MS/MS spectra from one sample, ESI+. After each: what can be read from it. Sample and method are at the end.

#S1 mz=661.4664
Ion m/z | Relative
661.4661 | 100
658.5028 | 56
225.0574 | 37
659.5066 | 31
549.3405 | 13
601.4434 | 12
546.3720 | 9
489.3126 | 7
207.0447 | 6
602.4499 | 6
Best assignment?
Ion formula probably C37H66NaO8+. Much of the strong signal is not assigned to this ion. Retention time: 10.2 min.

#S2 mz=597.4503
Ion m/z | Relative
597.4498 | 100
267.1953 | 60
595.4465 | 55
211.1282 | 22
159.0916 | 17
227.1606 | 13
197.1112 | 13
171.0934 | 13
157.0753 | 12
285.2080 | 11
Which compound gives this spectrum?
No formula scored well. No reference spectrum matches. Retention time: 10.3 min.

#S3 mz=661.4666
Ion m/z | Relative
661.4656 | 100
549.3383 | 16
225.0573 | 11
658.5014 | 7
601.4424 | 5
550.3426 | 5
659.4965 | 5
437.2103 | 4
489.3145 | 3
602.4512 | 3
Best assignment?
Ion formula probably C37H66NaO8+. Retention time: 10.2 min.

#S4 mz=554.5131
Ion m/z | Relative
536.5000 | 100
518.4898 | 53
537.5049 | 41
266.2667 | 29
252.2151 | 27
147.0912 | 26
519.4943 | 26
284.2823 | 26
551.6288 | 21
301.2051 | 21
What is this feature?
Mass differences fit 2 H2O to 518.4898. No formula scored well. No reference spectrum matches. Retention time: 10.2 min.

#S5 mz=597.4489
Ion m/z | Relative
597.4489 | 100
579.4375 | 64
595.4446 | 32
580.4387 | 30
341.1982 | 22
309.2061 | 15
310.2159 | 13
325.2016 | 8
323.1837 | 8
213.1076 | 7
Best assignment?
Mass differences fit H2O to 579.4375. No formula scored well. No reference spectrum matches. Retention time: 10.3 min.

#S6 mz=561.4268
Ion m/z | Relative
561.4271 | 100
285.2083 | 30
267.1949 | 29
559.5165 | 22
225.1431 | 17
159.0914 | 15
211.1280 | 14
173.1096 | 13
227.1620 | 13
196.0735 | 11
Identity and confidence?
No formula scored well. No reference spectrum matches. Retention time: 10.3 min.

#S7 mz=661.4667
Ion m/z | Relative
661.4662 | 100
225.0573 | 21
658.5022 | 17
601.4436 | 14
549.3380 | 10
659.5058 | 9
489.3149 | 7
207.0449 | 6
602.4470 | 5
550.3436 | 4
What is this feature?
Ion formula probably C37H66NaO8+. Retention time: 10.2 min.

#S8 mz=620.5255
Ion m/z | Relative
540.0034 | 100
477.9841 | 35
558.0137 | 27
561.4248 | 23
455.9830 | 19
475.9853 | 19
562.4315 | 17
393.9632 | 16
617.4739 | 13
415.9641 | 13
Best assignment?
Likely inorganic or metal-containing ion. Retention time: 10.3 min.

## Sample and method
Organism or sample type: Sarcophyton trocheliophorum
Mass spectrometer: maXis
Sample: material: soft coral crude extract; setting: Turtle Cove; latitude and longitude as deposited: 7.08 N, 134.26 E; method: C18 reverse phase, ESI positive, maXis; extract: dichloromethane-methanol (1:1)
Dataset: Sarcophyton coral samples from Palau
Keywords: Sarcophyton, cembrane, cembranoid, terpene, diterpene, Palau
